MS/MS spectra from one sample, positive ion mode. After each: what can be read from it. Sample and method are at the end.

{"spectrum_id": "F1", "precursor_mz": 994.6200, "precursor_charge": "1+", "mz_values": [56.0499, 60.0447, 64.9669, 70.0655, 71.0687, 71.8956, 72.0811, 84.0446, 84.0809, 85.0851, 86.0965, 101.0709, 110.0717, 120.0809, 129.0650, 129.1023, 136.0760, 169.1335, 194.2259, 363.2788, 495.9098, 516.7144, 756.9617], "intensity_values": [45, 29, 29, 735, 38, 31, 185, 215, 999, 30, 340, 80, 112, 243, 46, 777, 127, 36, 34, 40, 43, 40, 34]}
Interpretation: Fragments with one fitting formula: 136.0760 C8H10NO+, 129.1023 C6H13N2O+, 120.0809 C8H10N+, 101.0709 C4H9N2O+, 86.0965 C5H12N+, 84.0809 C5H10N+, 84.0446 C4H6NO+, 72.0811 C4H10N+, 70.0655 C4H8N+. Often a marker: 120.0809 (phenylalanine immonium), 86.0965 (leucine or isoleucine immonium), 84.0809 (lysine or pipecolate immonium); isomers are possible. RT 3.9 min.

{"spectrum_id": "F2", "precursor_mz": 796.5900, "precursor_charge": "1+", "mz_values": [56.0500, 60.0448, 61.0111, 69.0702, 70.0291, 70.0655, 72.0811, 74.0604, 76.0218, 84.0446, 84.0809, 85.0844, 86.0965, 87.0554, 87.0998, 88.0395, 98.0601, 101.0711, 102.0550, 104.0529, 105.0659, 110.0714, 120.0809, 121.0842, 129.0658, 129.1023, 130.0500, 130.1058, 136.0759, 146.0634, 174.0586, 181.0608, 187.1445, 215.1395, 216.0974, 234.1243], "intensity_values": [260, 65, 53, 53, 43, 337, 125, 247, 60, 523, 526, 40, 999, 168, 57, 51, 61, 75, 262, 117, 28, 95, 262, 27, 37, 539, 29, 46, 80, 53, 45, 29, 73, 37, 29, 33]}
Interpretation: Fragments with one fitting formula: 136.0759 C8H10NO+, 129.1023 C6H13N2O+, 120.0809 C8H10N+, 110.0714 C5H8N3+, 102.0550 C4H8NO2+, 101.0711 C4H9N2O+, 98.0601 C5H8NO+, 88.0395 C3H6NO2+, 87.0554 C3H7N2O+, 86.0965 C5H12N+, 84.0809 C5H10N+, 84.0446 C4H6NO+, 74.0604 C3H8NO+, 72.0811 C4H10N+, 70.0655 C4H8N+, 69.0702 C5H9+, 60.0448 C2H6NO+, 56.0500 C3H6N+. Often a marker: 120.0809 (phenylalanine immonium), 86.0965 (leucine or isoleucine immonium), 84.0809 (lysine or pipecolate immonium); isomers are possible. RT 4.0 min.

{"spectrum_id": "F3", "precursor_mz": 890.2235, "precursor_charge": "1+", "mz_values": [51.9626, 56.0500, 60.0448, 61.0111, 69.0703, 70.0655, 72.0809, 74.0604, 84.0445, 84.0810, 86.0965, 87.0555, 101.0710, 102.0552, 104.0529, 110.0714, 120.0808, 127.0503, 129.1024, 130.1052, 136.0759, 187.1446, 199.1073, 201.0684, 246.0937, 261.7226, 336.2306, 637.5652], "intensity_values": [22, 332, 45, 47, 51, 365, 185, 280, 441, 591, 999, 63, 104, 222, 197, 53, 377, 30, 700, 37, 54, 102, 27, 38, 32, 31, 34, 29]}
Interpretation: Fragments with one fitting formula: 136.0759 C8H10NO+, 129.1024 C6H13N2O+, 120.0808 C8H10N+, 110.0714 C5H8N3+, 102.0552 C4H8NO2+, 101.0710 C4H9N2O+, 87.0555 C3H7N2O+, 86.0965 C5H12N+, 84.0810 C5H10N+, 84.0445 C4H6NO+, 74.0604 C3H8NO+, 72.0809 C4H10N+, 70.0655 C4H8N+, 69.0703 C5H9+, 56.0500 C3H6N+. Often a marker: 120.0808 (phenylalanine immonium), 86.0965 (leucine or isoleucine immonium), 84.0810 (lysine or pipecolate immonium); isomers are possible. RT 4.0 min.

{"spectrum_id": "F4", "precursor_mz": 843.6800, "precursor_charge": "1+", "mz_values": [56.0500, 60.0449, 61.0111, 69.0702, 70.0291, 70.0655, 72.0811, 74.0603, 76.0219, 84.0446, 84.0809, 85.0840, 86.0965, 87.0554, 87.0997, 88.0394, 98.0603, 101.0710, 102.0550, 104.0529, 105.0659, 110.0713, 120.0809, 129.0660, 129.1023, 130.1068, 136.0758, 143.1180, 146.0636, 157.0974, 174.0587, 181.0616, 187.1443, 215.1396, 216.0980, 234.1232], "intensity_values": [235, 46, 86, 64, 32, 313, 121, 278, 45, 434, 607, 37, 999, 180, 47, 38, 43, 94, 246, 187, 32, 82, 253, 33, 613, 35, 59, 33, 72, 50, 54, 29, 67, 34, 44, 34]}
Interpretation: Fragments with one fitting formula: 157.0974 C7H13N2O2+, 136.0758 C8H10NO+, 129.1023 C6H13N2O+, 120.0809 C8H10N+, 110.0713 C5H8N3+, 102.0550 C4H8NO2+, 101.0710 C4H9N2O+, 87.0554 C3H7N2O+, 86.0965 C5H12N+, 84.0809 C5H10N+, 84.0446 C4H6NO+, 74.0603 C3H8NO+, 72.0811 C4H10N+, 70.0655 C4H8N+, 69.0702 C5H9+, 56.0500 C3H6N+. Often a marker: 120.0809 (phenylalanine immonium), 86.0965 (leucine or isoleucine immonium), 84.0809 (lysine or pipecolate immonium); isomers are possible. RT 4.0 min.

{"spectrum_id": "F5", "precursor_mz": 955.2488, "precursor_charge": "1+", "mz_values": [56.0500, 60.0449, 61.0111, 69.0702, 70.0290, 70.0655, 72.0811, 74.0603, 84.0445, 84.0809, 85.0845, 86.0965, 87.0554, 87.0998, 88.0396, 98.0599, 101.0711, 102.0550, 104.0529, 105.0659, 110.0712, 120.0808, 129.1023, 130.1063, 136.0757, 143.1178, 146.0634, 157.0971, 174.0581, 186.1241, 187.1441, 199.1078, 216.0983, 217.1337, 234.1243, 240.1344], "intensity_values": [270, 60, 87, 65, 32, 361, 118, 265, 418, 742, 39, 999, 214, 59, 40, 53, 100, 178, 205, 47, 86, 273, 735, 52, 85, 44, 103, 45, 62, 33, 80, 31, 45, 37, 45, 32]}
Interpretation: Fragments with one fitting formula: 136.0757 C8H10NO+, 129.1023 C6H13N2O+, 120.0808 C8H10N+, 110.0712 C5H8N3+, 102.0550 C4H8NO2+, 101.0711 C4H9N2O+, 98.0599 C5H8NO+, 87.0554 C3H7N2O+, 86.0965 C5H12N+, 84.0809 C5H10N+, 84.0445 C4H6NO+, 74.0603 C3H8NO+, 72.0811 C4H10N+, 70.0655 C4H8N+, 69.0702 C5H9+, 60.0449 C2H6NO+, 56.0500 C3H6N+. Often a marker: 120.0808 (phenylalanine immonium), 86.0965 (leucine or isoleucine immonium), 84.0809 (lysine or pipecolate immonium); isomers are possible. RT 4.0 min.

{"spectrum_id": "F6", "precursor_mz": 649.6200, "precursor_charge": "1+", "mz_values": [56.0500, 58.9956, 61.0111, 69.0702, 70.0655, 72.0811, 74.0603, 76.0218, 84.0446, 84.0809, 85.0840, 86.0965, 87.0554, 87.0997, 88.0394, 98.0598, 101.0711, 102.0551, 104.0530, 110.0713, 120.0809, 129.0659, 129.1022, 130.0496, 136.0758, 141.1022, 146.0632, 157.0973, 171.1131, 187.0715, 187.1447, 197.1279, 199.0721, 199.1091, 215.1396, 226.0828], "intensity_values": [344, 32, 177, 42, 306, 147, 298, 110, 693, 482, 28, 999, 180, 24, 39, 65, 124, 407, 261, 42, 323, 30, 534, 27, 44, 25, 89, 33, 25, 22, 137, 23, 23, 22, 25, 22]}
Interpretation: Fragments with one fitting formula: 129.1022 C6H13N2O+, 120.0809 C8H10N+, 102.0551 C4H8NO2+, 101.0711 C4H9N2O+, 87.0554 C3H7N2O+, 86.0965 C5H12N+, 84.0809 C5H10N+, 84.0446 C4H6NO+, 74.0603 C3H8NO+, 72.0811 C4H10N+, 70.0655 C4H8N+, 56.0500 C3H6N+. Often a marker: 120.0809 (phenylalanine immonium), 86.0965 (leucine or isoleucine immonium), 84.0809 (lysine or pipecolate immonium); isomers are possible. RT 4.1 min.

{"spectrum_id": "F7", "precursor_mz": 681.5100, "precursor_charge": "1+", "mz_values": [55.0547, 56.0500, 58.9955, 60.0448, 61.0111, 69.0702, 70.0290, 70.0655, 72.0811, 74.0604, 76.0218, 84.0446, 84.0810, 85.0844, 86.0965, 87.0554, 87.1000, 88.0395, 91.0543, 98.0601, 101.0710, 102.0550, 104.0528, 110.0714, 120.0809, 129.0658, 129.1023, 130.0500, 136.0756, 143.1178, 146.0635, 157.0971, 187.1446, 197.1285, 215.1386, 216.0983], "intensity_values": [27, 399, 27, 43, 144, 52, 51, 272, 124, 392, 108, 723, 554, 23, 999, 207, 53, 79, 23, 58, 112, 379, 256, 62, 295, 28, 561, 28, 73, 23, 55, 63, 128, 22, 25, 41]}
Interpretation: Fragments with one fitting formula: 157.0971 C7H13N2O2+, 136.0756 C8H10NO+, 129.1023 C6H13N2O+, 120.0809 C8H10N+, 110.0714 C5H8N3+, 102.0550 C4H8NO2+, 101.0710 C4H9N2O+, 98.0601 C5H8NO+, 88.0395 C3H6NO2+, 87.0554 C3H7N2O+, 86.0965 C5H12N+, 84.0810 C5H10N+, 84.0446 C4H6NO+, 74.0604 C3H8NO+, 72.0811 C4H10N+, 70.0655 C4H8N+, 70.0290 C3H4NO+, 69.0702 C5H9+, 56.0500 C3H6N+. Often a marker: 120.0809 (phenylalanine immonium), 86.0965 (leucine or isoleucine immonium), 84.0810 (lysine or pipecolate immonium); isomers are possible. RT 4.2 min.

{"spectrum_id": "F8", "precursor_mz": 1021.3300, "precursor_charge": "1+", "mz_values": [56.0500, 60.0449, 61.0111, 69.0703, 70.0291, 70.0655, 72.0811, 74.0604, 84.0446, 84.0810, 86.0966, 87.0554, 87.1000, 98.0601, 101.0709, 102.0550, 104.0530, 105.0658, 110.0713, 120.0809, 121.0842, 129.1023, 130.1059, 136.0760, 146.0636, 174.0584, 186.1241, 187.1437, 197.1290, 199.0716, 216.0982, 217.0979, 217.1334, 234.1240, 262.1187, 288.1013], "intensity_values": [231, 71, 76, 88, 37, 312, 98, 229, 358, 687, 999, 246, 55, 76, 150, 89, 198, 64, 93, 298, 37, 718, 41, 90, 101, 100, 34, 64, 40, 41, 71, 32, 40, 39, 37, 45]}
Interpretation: Fragments with one fitting formula: 136.0760 C8H10NO+, 129.1023 C6H13N2O+, 120.0809 C8H10N+, 110.0713 C5H8N3+, 105.0658 C3H9N2O2+, 102.0550 C4H8NO2+, 101.0709 C4H9N2O+, 98.0601 C5H8NO+, 87.0554 C3H7N2O+, 86.0966 C5H12N+, 84.0810 C5H10N+, 84.0446 C4H6NO+, 74.0604 C3H8NO+, 72.0811 C4H10N+, 70.0655 C4H8N+, 69.0703 C5H9+, 60.0449 C2H6NO+, 56.0500 C3H6N+. Often a marker: 120.0809 (phenylalanine immonium), 86.0966 (leucine or isoleucine immonium), 84.0810 (lysine or pipecolate immonium); isomers are possible. RT 4.2 min.

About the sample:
Source: Mus musculus
MS platform: Q Exactive
Method: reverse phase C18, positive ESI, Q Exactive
Extract: methanol-water (1:1)
Material: pancreas
Dataset: ABX 3D Mouse Plates 1-16
Accession: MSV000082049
